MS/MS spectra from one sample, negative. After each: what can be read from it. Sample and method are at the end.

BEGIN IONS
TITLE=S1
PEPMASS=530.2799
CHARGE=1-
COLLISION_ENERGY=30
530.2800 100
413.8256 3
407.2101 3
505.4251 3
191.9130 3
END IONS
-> Best ion formula, uncertain: C35H36N3O2-. RT 394 s.

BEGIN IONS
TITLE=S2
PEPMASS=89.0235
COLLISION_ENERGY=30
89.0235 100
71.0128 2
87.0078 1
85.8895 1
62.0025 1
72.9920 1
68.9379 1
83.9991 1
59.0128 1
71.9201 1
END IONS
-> C3H5O3-; most likely C3H6O3 as [M-H]-. No structure assigned. RT 394 s.

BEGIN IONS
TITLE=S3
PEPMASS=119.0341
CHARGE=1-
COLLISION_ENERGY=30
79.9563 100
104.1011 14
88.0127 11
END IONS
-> Best ion formula, uncertain: C4H7O4-. This scan alone may not settle the call. Much of the strong signal is not assigned to this ion. RT 394 s.

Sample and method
Organism: Mus musculus
Mass spectrometer: Thermo Q Exactive HF-X Orbitrap
Treatment: fasting 18 h
Material: Liver
Extract: acetonitrile/methanol/water 4/4/2
Method: HILIC negative mode
Genotype: hepatic Pptc7 knockout
Sample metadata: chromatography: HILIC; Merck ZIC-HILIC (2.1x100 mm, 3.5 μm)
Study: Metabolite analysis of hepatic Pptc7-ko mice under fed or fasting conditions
